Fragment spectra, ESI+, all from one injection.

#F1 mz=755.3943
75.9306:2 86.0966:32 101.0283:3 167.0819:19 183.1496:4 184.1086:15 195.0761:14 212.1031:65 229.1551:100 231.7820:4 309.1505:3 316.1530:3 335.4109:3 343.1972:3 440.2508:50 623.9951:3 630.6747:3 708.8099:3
Not annotated. RT = 144 s

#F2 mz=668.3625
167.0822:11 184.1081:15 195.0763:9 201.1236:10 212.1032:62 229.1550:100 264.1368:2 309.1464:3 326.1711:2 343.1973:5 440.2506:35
No confident match or formula. RT = 144 s

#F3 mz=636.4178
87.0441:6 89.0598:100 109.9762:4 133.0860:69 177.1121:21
Unknown. RT = 145 s

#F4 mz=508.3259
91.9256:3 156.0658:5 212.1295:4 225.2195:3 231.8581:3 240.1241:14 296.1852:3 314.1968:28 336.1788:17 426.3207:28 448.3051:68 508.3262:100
No confident match or formula. RT = 335 s

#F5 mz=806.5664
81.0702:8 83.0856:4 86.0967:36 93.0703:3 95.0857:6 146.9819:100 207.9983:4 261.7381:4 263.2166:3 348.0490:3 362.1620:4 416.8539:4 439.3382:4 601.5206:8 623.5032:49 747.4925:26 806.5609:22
Not annotated. RT = 336 s

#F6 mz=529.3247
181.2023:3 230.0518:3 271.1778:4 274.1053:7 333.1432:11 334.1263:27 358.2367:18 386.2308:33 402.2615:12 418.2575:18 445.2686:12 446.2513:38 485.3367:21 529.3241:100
No annotation. RT = 337 s

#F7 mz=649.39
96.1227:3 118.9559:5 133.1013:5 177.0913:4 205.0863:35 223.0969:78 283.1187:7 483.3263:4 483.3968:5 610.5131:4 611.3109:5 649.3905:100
No annotation. RT = 352 s

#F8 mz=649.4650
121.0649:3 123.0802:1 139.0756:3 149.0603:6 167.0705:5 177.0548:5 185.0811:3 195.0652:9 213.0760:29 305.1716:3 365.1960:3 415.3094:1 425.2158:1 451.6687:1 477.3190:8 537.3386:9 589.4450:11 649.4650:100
Not annotated. RT = 393 s

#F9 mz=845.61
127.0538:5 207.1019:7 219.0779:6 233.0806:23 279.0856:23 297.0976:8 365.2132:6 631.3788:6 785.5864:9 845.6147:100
No confident match or formula. RT = 439 s

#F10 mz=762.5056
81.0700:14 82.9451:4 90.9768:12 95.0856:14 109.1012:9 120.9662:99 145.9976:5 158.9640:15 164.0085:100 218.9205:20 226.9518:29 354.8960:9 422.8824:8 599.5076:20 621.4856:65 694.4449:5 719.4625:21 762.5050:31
Unknown. RT = 462 s

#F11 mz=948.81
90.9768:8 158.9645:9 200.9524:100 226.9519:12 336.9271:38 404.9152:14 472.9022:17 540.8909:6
Likely salt cluster ion: C12H14N2O28Na12K+. Estimated probability 0.61. RT = 463 s

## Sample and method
Organism or sample type: Bacillus subtilis
Instrument: Q Exactive
Study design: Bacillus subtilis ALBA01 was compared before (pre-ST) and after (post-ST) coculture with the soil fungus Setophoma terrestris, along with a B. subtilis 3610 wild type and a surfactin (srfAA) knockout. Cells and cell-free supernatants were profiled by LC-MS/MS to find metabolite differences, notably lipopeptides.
Medium: LB
Dataset: Bacilus subtilis fungus interaction II
